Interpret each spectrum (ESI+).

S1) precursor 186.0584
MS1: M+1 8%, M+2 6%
93.057 -> 1 C6H7N+•
106.065 -> 6 C7H8N+ loss of CH4O2S
168.048 -> 2 C8H10NOS+ loss of H2O
186.058 -> 100 precursor
ID: Tentative composition C8H12NO2S+. This spectrum alone may not be enough to confirm it. Estimated probability 0.82. RT = 739 s Collision energy 30.

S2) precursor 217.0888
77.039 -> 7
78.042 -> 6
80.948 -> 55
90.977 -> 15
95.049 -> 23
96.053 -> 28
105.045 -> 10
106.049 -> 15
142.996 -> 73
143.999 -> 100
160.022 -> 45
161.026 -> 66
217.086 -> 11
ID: Mass differences fit C4H8 to 161.026. Small ions: 95.049 C6H7O+. Formula: undetermined. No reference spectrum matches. RT = 745 s Collision energy 30.

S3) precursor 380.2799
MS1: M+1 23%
102.128 -> 100 C6H16N+
304.229 -> 3
ID: Ion formula C22H38NO4+; adduct and structure open. This scan alone may not settle the call. Estimated probability 0.92. RT = 738 s Collision energy 30.

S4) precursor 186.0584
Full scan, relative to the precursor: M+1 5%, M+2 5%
93.058 -> 1 C6H7N+•
106.065 -> 6 C7H8N+ loss of CH4O2S
168.048 -> 2 C8H10NOS+ loss of H2O
186.058 -> 100 precursor
ID: Tentative composition C8H12NO2S+. This spectrum alone may not be enough to confirm it. Estimated probability 0.82. RT = 744 s Collision energy 30.

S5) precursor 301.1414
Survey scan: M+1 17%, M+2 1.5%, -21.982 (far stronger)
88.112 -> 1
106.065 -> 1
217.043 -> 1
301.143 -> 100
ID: Ion formula C16H22NaO4+; adduct and structure open. Another ion of the same compound would help confirm this. RT = 740 s Collision energy 30.

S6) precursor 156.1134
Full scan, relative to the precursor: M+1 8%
84.081 -> 14 C5H10N+ loss of C2H4N2O
111.092 -> 100 C6H11N2+ loss of CH3NO
112.076 -> 6 C6H10NO+ loss of CH4N2
156.114 -> 17 precursor
ID: C7H14N3O+; most likely C7H13N3O as [M+H]+. No structure assigned. Likely class: Carboxylic acids and derivatives. Estimated probability 0.71. RT = 746 s Collision energy 30.

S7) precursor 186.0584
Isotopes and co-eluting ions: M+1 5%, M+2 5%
93.057 -> 1 C6H7N+•
106.065 -> 6 C7H8N+ loss of CH4O2S
168.048 -> 2 C8H10NOS+ loss of H2O
186.058 -> 100 precursor
ID: Tentative composition C8H12NO2S+. This spectrum alone may not be enough to confirm it. Estimated probability 0.82. RT = 742 s Collision energy 30.

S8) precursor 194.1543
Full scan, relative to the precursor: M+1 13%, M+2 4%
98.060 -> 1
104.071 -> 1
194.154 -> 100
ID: Tentative composition C12H20NO+. RT = 740 s Collision energy 30.

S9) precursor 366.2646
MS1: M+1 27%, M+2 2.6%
88.112 -> 100 C5H14N+
ID: Ion formula C21H36NO4+; adduct and structure open. This scan alone may not settle the call. Estimated probability 0.97. RT = 742 s Collision energy 30.

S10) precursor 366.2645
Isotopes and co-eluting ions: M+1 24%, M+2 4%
88.112 -> 100 C5H14N+
ID: Ion formula C21H36NO4+; adduct and structure open. This scan alone may not settle the call. Estimated probability 0.97. RT = 739 s Collision energy 30.

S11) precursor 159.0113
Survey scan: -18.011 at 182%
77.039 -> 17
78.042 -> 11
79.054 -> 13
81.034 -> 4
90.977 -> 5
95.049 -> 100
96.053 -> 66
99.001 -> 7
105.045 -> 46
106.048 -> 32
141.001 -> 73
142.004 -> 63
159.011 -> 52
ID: Best structure, with high confidence: Benzenesulfonic acid, O=S(=O)(O)c1ccccc1 (C6H6O3S, [M+H]+). RT = 746 s Collision energy 30.

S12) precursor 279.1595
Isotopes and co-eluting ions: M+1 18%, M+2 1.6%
149.024 -> 100 C8H5O3+
ID: C16H23O4+; most likely C16H22O4 as [M+H]+. No structure assigned. Estimated probability 0.77. RT = 746 s Collision energy 30.
Structure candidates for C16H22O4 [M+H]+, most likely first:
- Dibutyl phthalate, CCCCOC(=O)c1ccccc1C(=O)OCCCC: 0.44
- Diisobutyl phthalate, CC(C)COC(=O)c1ccccc1C(=O)OCC(C)C: 0.05
- Octyl hydrogen phthalate, CCCCCCCCOC(=O)c1ccccc1C(=O)O: 0.04
- other: 0.47

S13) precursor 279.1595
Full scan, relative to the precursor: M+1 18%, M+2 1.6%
149.023 -> 100 C8H5O3+
ID: [M+H]+ of C16H22O4; a weak lead is Dibutyl phthalate, CCCCOC(=O)c1ccccc1C(=O)OCCCC or something close to it. Likely class: Benzene and substituted derivatives. Estimated probability 0.53. RT = 741 s Collision energy 30.
Structure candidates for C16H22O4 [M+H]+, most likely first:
- Dibutyl phthalate, CCCCOC(=O)c1ccccc1C(=O)OCCCC: 0.44
- Diisobutyl phthalate, CC(C)COC(=O)c1ccccc1C(=O)OCC(C)C: 0.05
- Octyl hydrogen phthalate, CCCCCCCCOC(=O)c1ccccc1C(=O)O: 0.05
- other: 0.46

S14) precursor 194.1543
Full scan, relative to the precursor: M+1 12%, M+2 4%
84.044 -> 1 C4H6NO+
98.060 -> 1 C5H8NO+ loss of C7H12
104.071 -> 1
194.154 -> 100 precursor
ID: Ion formula C12H20NO+; adduct and structure open. Estimated probability 0.95. RT = 737 s Collision energy 30.

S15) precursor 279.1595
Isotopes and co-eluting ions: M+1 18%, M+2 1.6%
149.024 -> 100 C8H5O3+
ID: [M+H]+ of C16H22O4; a weak lead is Dibutyl phthalate, CCCCOC(=O)c1ccccc1C(=O)OCCCC or something close to it. Likely class: Benzene and substituted derivatives. Estimated probability 0.53. RT = 739 s Collision energy 30.
Structure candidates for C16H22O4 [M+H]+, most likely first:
- Dibutyl phthalate, CCCCOC(=O)c1ccccc1C(=O)OCCCC: 0.44
- Diisobutyl phthalate, CC(C)COC(=O)c1ccccc1C(=O)OCC(C)C: 0.05
- Octyl hydrogen phthalate, CCCCCCCCOC(=O)c1ccccc1C(=O)O: 0.05
- other: 0.46

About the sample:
Organism or sample type: Arabidopsis thaliana
Mass spectrometer: Thermo Q Exactive HF hybrid Orbitrap
Material: plant tissue
Method: lipidomics, CSH C18, positive mode
Study: Arabidopsis Nit1 knockout metabolomics
